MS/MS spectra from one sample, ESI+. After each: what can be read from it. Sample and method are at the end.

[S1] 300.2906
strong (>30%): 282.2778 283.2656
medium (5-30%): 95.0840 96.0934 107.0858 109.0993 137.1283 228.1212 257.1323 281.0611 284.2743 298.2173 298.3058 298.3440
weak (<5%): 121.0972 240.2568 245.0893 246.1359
[M+H]+ of C18H37NO2; a weak lead is Palmitoylethanolamide, CCCCCCCCCCCCCCCC(=O)NCCO or something close to it. Confidence 0.69. Eluted at 12.1 min.
Ranked candidates for C18H37NO2 [M+H]+: 10% Palmitoylethanolamide, CCCCCCCCCCCCCCCC(=O)NCCO; 90% not listed
Peak assignments: 95.0840 = C7H11+; 107.0858 = C8H11+; 109.0993 = C8H13+; 282.2778 = C18H36NO+; 283.2656 = C18H35O2+

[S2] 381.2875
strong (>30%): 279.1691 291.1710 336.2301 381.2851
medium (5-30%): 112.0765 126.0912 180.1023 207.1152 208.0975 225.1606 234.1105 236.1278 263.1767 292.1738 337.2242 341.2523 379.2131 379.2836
Likely formula C20H36N4O3 ([M+H]+, ion C20H37N4O3+). Confidence 0.79. Eluted at 12.3 min.
Peak assignments: 112.0765 = C6H10NO+; 126.0912 = C7H12NO+; 180.1023 = C10H14NO2+; 208.0975 = C11H14NO3+; 225.1606 = C12H21N2O2+; 236.1278 = C13H18NO3+; 263.1767 = C15H23N2O2+; 279.1691 = C15H23N2O3+; 336.2301 = C18H30N3O3+; 337.2242 = C17H29N4O3+; 341.2523 = C17H33N4O3+; 381.2851 = C20H37N4O3+ precursor

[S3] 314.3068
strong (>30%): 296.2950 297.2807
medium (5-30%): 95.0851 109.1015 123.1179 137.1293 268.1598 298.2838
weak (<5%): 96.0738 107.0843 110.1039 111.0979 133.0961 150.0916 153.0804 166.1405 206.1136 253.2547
[M+H]+ of C19H39NO2; a weak lead is Heptadecanoyl Ethanolamide, CCCCCCCCCCCCCCCCC(=O)NCCO or something close to it. Likely class: Organonitrogen compounds. Confidence 0.64. Eluted at 12.6 min.
Ranked candidates for C19H39NO2 [M+H]+: 64% Heptadecanoyl Ethanolamide, CCCCCCCCCCCCCCCCC(=O)NCCO; 36% not listed
Peak assignments: 95.0851 = C7H11+; 109.1015 = C8H13+; 123.1179 = C9H15+; 296.2950 = C19H38NO+; 297.2807 = C19H37O2+

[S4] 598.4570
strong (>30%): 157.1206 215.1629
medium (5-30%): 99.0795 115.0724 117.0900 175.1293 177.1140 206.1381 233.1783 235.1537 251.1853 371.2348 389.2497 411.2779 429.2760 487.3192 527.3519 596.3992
Best ion formula, uncertain: C30H64NO10+. Confidence 0.56. Eluted at 13.2 min.
Peak assignments: 99.0795 = C6H11O+; 117.0900 = C6H13O2+; 157.1206 = C9H17O2+; 206.1381 = C9H20NO4+; 215.1629 = C12H23O3+; 235.1537 = C11H23O5+; 251.1853 = C12H27O5+

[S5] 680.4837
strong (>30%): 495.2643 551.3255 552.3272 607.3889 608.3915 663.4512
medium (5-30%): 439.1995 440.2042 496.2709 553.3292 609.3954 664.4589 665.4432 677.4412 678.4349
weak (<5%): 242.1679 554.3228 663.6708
Best ion formula, uncertain: C42H67NO4P+. Likely class: Organic phosphoric acids and derivatives. Confidence 0.75. Eluted at 13.5 min.
Peak assignments: 439.1995 = C26H32O4P+; 495.2643 = C30H40O4P+; 551.3255 = C34H48O4P+; 607.3889 = C38H56O4P+; 663.4512 = C42H64O4P+

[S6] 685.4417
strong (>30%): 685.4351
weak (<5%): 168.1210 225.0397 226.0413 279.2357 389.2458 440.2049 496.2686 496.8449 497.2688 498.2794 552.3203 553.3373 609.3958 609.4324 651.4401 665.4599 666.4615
Best ion formula, uncertain: C42H63NaO4P+. This ion alone may not settle the call. Eluted at 13.5 min.

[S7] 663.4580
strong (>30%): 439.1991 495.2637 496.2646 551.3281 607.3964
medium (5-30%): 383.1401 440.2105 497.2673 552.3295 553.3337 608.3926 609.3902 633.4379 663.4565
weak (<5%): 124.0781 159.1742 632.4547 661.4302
[M+H]+ of C42H63O4P, probably Tris(2,4-di-tert-butylphenyl)phosphate, CC(C)(C)c1ccc(OP(=O)(Oc2ccc(C(C)(C)C)cc2C(C)(C)C)Oc2ccc(C(C)(C)C)cc2C(C)(C)C)c(C(C)(C)C)c1. Confidence 0.82. Eluted at 13.5 min.
Ranked candidates for C42H63O4P [M+H]+: 82% Tris(2,4-di-tert-butylphenyl)phosphate, CC(C)(C)c1ccc(OP(=O)(Oc2ccc(C(C)(C)C)cc2C(C)(C)C)Oc2ccc(C(C)(C)C)cc2C(C)(C)C)c(C(C)(C)C)c1; 18% not listed
Peak assignments: 159.1742 = C10H23O+; 383.1401 = C22H24O4P+; 439.1991 = C26H32O4P+; 495.2637 = C30H40O4P+; 551.3281 = C34H48O4P+; 607.3964 = C38H56O4P+; 633.4379 = C41H62O3P+; 663.4565 = C42H64O4P+ precursor

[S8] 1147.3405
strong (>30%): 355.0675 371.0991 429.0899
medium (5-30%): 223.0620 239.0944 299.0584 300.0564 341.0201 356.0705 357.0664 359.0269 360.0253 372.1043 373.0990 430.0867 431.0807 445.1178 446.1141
Reads as siloxane background ion. Confidence 0.95. Eluted at 13.6 min.

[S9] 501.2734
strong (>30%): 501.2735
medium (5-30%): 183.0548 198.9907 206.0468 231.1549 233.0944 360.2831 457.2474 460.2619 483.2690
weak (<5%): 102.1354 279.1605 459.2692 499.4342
Best ion formula, uncertain: C27H33N8O2+. Confidence 0.88. Eluted at 13.6 min.
Peak assignments: 183.0548 = C11H7N2O+; 231.1549 = C8H19N6O2+; 233.0944 = C17H13O+; 279.1605 = C17H19N4+; 457.2474 = C25H29N8O+; 501.2735 = C27H33N8O2+ precursor

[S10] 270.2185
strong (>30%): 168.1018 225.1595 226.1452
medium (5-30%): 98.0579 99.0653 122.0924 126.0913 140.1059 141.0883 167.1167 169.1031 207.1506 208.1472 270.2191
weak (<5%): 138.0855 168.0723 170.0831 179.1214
Best ion formula, uncertain: C14H28N3O2+. Confidence 0.74. Eluted at 13.7 min.
Peak assignments: 122.0924 = C3H12N3O2+; 126.0913 = C7H12NO+; 140.1059 = C8H14NO+; 167.1167 = C9H15N2O+; 168.1018 = C9H14NO2+; 207.1506 = C12H19N2O+; 225.1595 = C12H21N2O2+; 270.2191 = C14H28N3O2+ precursor

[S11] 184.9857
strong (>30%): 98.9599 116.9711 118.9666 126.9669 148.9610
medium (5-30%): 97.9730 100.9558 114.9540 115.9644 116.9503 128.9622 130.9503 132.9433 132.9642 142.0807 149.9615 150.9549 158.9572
Reads as inorganic or metal-containing ion. Confidence 0.80. Eluted at 14.4 min.

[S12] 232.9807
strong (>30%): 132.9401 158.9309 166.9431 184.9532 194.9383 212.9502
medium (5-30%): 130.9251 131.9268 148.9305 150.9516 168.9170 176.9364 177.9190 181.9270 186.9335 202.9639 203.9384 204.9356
Reads as inorganic or metal-containing ion. Confidence 0.80. Eluted at 15.8 min.

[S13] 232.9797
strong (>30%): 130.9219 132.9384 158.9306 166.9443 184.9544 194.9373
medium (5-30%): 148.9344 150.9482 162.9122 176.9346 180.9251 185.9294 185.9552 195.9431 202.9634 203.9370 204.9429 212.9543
Reads as inorganic or metal-containing ion. Confidence 0.80. Eluted at 16.3 min.

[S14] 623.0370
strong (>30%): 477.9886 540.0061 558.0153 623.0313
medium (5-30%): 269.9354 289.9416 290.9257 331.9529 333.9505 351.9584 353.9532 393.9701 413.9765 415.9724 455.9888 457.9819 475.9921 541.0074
Reads as inorganic or metal-containing ion. A better scan would help confirm this. Confidence 0.77. Eluted at 17.2 min.

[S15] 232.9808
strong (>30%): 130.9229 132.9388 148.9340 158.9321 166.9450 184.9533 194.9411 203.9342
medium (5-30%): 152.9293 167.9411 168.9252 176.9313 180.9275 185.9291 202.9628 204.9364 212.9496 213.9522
Reads as inorganic or metal-containing ion. Confidence 0.80. Eluted at 17.4 min.

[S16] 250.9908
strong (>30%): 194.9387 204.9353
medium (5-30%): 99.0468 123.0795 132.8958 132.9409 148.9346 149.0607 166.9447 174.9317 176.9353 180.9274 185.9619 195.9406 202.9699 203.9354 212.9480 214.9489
Best ion formula, uncertain: C9H10Cl3N2+. Confidence 0.59. Eluted at 17.9 min.
Peak assignments: 185.9619 = C5H7Cl3N+; 204.9353 = C8H4Cl3+

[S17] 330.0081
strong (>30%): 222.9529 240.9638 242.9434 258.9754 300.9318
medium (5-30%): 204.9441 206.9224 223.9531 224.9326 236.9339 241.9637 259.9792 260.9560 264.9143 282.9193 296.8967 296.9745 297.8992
Reads as inorganic or metal-containing ion. Confidence 0.80. Eluted at 18.0 min.

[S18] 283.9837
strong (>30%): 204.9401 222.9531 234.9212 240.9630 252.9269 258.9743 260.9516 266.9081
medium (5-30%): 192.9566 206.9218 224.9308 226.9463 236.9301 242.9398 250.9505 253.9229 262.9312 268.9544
Reads as inorganic or metal-containing ion. Confidence 0.80. Eluted at 18.0 min.

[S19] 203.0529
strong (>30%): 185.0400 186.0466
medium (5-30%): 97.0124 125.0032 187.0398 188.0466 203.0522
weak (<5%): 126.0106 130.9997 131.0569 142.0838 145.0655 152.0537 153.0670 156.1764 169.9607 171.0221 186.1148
Best ion formula, uncertain: C12H11OS+. A better scan would help confirm this. Some main peaks are unassigned, so the spectrum may be mixed. Eluted at 18.8 min.

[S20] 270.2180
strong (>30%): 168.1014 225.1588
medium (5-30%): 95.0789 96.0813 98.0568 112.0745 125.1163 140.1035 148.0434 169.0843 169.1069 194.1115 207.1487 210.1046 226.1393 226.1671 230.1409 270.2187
Best ion formula, uncertain: C14H28N3O2+. Confidence 0.86. Eluted at 19.4 min.
Peak assignments: 96.0813 = C6H10N+; 112.0745 = C6H10NO+; 168.1014 = C9H14NO2+; 207.1487 = C12H19N2O+; 225.1588 = C12H21N2O2+; 270.2187 = C14H28N3O2+ precursor

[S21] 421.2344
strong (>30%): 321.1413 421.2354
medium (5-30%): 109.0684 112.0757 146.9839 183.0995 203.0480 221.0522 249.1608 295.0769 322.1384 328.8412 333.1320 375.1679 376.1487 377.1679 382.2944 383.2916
[M+Na]+ of C18H39O7P; best candidate, uncertain: Tri(butoxyethyl)phosphate, CCCCOCCOP(=O)(OCCOCCCC)OCCOCCCC. Eluted at 19.5 min.

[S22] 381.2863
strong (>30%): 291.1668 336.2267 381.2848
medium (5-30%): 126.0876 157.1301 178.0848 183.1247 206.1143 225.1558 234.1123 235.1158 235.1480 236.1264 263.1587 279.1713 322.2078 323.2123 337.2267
Best ion formula, uncertain: C20H37N4O3+. A better scan would help confirm this. Eluted at 19.6 min.

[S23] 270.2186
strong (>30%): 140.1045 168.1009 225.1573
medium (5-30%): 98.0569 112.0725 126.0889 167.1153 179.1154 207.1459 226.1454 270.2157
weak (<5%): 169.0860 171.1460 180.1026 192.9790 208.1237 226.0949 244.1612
Best ion formula, uncertain: C14H28N3O2+. A better scan would help confirm this. Confidence 0.84. Eluted at 20.0 min.
Peak assignments: 168.1009 = C9H14NO2+; 225.1573 = C12H21N2O2+; 270.2157 = C14H28N3O2+ precursor

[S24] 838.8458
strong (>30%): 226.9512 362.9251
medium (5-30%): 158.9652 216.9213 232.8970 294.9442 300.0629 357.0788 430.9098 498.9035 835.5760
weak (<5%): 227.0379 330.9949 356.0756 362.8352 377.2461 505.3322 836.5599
Reads as salt cluster ion (C12H8O20F6Na11+). Confidence 0.89. Eluted at 20.3 min.

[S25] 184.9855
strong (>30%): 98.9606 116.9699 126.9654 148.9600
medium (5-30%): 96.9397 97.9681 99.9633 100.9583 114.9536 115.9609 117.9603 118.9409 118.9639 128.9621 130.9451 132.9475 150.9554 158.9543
Reads as inorganic or metal-containing ion. Confidence 0.80. Eluted at 20.5 min.

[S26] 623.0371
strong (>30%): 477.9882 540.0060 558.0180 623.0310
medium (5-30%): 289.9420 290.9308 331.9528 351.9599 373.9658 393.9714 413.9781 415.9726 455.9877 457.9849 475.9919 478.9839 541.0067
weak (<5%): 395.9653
Reads as inorganic or metal-containing ion. A better scan would help confirm this. Confidence 0.78. Eluted at 20.8 min.

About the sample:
Sample origin: Pseudoalteromonas sp. with Staphylococcus aureus
Mass spectrometer: maXis
Strain: CO348
Treatment: co-culture with Staphylococcus aureus
Medium: M1 agar
Extract: ethyl acetate
Study: Pseudoalteromonas sp. genome mining.
